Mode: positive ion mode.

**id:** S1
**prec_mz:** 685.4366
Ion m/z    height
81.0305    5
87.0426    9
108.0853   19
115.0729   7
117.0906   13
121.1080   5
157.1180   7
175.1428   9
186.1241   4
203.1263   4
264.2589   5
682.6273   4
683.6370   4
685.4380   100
Tentative composition C42H63NaO4P+. This ion alone may not settle the call. Retention 546 s.

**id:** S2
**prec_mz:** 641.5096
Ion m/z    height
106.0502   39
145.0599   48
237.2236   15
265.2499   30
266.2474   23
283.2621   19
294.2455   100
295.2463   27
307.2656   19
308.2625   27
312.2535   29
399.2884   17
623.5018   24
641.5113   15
Ion formula C36H69N2O7+; adduct and structure open. Retention 539 s.

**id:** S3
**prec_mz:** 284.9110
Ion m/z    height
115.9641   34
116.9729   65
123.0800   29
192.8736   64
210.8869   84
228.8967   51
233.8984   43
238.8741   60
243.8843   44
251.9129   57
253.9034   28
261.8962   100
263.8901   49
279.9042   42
Likely inorganic or metal-containing ion. Retention 545 s.

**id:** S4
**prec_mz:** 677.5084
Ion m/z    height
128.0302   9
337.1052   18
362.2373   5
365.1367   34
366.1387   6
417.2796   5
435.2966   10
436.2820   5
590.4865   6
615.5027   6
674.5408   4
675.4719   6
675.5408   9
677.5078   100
Tentative composition C37H70N2NaO7+. This ion alone may not settle the call. Retention 555 s.

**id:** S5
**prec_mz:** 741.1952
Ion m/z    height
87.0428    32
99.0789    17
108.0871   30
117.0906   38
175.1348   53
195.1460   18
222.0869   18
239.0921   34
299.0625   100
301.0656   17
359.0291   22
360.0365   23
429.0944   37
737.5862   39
Likely siloxane background ion. This scan alone may not settle the call. Retention 541 s.

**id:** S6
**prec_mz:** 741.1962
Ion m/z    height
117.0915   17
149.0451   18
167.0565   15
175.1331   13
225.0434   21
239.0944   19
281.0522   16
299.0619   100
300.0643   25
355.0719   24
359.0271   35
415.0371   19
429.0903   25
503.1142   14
Small ions: 167.0565 C6H7N4O2+. No formula scored well. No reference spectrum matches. Retention 539 s.

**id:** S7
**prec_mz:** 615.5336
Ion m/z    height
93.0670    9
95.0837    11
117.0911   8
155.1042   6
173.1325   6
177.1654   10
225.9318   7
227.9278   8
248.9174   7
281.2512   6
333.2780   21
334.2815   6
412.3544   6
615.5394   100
Small ions: 173.1325 C13H17+, 117.0911 C6H13O2+. No formula scored well. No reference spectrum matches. Retention 553 s.

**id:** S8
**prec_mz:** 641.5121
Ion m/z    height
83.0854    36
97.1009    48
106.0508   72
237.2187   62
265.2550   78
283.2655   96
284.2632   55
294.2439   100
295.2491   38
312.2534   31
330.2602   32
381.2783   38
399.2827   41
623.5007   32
Tentative composition C36H69N2O7+. This scan alone may not settle the call. Retention 544 s.

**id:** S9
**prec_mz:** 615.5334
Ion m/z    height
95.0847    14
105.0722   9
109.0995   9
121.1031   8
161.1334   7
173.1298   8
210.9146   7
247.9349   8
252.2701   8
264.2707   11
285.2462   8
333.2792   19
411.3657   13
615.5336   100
Ion formula C40H71O4+; adduct and structure open. This scan alone may not settle the call. Retention 555 s.

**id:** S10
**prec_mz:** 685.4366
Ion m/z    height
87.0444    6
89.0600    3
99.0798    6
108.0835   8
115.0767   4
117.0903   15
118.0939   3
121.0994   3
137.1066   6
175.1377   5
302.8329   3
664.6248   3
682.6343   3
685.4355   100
Ion formula C42H63NaO4P+; adduct and structure open. This ion alone may not settle the call. Retention 549 s.

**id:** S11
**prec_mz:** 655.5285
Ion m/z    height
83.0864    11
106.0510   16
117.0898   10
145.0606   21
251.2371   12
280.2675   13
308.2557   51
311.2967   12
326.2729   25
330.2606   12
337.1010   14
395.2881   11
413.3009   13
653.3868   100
Tentative composition C37H71N2O7+. This scan alone may not settle the call. Retention 557 s.

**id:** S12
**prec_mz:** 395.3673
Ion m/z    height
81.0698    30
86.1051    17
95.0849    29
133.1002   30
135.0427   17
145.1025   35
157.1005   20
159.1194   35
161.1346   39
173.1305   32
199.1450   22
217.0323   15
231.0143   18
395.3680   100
Tentative composition C29H47+. Some main peaks are unassigned, so the spectrum may be mixed. Retention 552 s.

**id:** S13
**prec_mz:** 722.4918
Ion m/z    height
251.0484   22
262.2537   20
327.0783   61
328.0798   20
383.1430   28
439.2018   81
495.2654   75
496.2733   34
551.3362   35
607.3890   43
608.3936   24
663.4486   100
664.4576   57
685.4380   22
Tentative composition C44H69NO5P+. Retention 542 s.
Peaks: m/z 262.2537 C18H32N+; m/z 327.0783 C18H16O4P+; m/z 439.2018 C26H32O4P+; m/z 495.2654 C30H40O4P+; m/z 496.2733 C30H41O4P+•; m/z 607.3890 C38H56O4P+

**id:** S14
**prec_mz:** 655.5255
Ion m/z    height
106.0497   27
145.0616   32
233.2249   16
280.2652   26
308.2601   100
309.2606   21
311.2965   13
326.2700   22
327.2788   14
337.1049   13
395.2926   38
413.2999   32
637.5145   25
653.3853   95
Tentative composition C37H71N2O7+. This scan alone may not settle the call. Retention 554 s.

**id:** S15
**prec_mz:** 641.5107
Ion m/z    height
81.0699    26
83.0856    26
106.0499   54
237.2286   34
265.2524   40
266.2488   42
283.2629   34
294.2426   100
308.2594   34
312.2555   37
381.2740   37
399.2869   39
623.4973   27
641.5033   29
[M+H]+ of C36H68N2O7; a weak lead is Topostin D (D640), CCCCCCCCCCCCCC(CC(=O)NCC(=O)NC(CO)C(=O)O)OC(=O)CCCCCCCCCCCC(C)C or something close to it. Retention 540 s.
Structure candidates for C36H68N2O7 [M+H]+, most likely first: 21% CC(C)CCCCCCCCCCCC(=O)OC(CCCCCCCCCCC(C)C)CC(=O)NCC(=O)NC(CO)C(=O)O; 13% Topostin D (D640), CCCCCCCCCCCCCC(CC(=O)NCC(=O)NC(CO)C(=O)O)OC(=O)CCCCCCCCCCCC(C)C; 5% NAGlySer 15:0/16:0, CCCCCCCCCCCCCCC(=O)OC(CCCCCCCC)CCCCCCC(=O)NCC(=O)NC(CO)C(=O)O; 3% CC(C)CCCCCCCCCCCC(CC(=O)NCC(=O)NC(CO)C(=O)O)OC(=O)CCCCCCCCCCC(C)C (in silico); 58% not listed
Peaks: m/z 81.0699 C6H9+; m/z 83.0856 C6H11+; m/z 106.0499 C3H8NO3+; m/z 265.2524 C18H33O+; m/z 283.2629 C18H35O2+; m/z 294.2426 C18H32NO2+; m/z 312.2555 C21H32N2+•; m/z 381.2740 C21H37N2O4+; m/z 623.4973 C36H67N2O6+; m/z 641.5033 C36H69N2O7+ (precursor)

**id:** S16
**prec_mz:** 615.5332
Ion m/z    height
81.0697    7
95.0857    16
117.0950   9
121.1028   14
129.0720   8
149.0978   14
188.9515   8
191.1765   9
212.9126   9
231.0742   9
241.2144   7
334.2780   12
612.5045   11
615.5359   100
Ion formula C40H71O4+; adduct and structure open. This scan alone may not settle the call. Retention 554 s.

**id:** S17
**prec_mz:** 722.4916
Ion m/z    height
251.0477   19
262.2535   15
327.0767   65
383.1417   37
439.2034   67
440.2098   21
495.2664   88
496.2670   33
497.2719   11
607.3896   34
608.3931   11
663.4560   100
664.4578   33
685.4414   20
Tentative composition C44H69NO5P+. Retention 546 s.

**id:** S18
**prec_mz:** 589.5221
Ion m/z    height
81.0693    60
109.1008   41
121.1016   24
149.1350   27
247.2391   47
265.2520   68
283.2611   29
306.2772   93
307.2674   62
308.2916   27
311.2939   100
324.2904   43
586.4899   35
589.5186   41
Small ions: 121.1016 C9H13+, 109.1008 C8H13+. No formula scored well. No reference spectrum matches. Retention 538 s.

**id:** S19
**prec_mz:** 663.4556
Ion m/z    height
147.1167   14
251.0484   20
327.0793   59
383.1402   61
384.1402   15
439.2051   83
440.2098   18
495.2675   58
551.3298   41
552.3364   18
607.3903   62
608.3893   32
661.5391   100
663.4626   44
[M+H]+ of C42H63O4P, probably Tris(2,4-di-tert-butylphenyl)phosphate, CC(C)(C)c1ccc(OP(=O)(Oc2ccc(C(C)(C)C)cc2C(C)(C)C)Oc2ccc(C(C)(C)C)cc2C(C)(C)C)c(C(C)(C)C)c1. Retention 544 s.

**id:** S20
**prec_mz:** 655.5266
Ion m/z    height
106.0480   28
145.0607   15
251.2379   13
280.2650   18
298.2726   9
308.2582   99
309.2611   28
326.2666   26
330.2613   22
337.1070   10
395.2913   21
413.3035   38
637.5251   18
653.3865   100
Tentative composition C37H71N2O7+. This scan alone may not settle the call. Retention 556 s.

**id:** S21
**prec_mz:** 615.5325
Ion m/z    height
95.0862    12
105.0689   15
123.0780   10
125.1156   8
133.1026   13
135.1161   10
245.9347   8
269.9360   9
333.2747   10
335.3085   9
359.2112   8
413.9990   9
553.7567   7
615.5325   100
Tentative composition C40H71O4+. This scan alone may not settle the call. Retention 552 s.

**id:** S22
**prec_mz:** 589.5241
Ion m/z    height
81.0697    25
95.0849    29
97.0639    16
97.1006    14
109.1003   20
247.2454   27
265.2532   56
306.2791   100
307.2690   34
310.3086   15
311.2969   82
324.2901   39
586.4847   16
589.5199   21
Small ions: 81.0697 C6H9+. No formula scored well. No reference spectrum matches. Retention 541 s.

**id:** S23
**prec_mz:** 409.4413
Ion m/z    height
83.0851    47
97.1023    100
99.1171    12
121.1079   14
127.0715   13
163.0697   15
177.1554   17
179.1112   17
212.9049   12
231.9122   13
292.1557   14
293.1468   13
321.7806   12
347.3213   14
Small ions: 99.1171 C7H15+, 83.0851 C6H11+. No formula scored well. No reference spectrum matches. Retention 536 s.

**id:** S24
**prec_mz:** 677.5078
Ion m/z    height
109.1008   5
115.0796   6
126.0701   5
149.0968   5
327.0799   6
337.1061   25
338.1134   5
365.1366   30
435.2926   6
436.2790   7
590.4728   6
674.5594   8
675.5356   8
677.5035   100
Ion formula C37H70N2NaO7+; adduct and structure open. This ion alone may not settle the call. Retention 554 s.

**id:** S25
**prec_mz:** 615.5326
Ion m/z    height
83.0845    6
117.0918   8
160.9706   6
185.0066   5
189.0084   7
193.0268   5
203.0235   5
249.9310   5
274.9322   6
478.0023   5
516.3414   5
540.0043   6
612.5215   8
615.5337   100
Ion formula C38H72NaO4+; adduct and structure open. This ion alone may not settle the call. Retention 541 s.

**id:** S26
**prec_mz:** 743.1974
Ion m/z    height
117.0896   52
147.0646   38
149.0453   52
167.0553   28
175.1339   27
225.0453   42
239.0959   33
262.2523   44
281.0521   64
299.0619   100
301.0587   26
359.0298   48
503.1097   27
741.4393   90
Small ions: 149.0453 C6H5N4O+. No formula scored well. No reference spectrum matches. Retention 537 s.

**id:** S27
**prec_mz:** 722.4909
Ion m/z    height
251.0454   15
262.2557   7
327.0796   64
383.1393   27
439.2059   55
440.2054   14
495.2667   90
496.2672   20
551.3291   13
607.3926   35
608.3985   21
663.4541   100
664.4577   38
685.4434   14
Tentative composition C44H69NO5P+. Retention 547 s.
Peaks: m/z 383.1393 C22H24O4P+; m/z 495.2667 C30H40O4P+; m/z 551.3291 C34H48O4P+; m/z 608.3985 C38H57O4P+•; m/z 663.4541 C42H64O4P+

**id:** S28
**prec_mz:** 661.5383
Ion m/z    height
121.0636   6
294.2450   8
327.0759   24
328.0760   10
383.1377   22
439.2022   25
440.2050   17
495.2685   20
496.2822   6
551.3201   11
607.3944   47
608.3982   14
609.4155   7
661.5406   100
Tentative composition C39H74NaO6+. This ion alone may not settle the call. Some main peaks are unassigned, so the spectrum may be mixed. Retention 542 s.

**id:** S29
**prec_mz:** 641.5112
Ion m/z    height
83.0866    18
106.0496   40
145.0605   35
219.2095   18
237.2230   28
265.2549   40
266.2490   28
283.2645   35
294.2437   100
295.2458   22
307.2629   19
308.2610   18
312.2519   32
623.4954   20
Tentative composition C36H69N2O7+. Retention 541 s.

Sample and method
Organism: Homo sapiens
Acquired on: maXis
Preparation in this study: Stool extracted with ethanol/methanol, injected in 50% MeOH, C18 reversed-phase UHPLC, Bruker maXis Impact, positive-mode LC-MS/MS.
Extract: ethanol extraction
Recent antibiotic use: <6 months
Material: stool
Title: CMI - UVA Fecal Metabolomics 10.11.2018
Tags: CMI, GNPS, Fecal, Metabolomics
Accession: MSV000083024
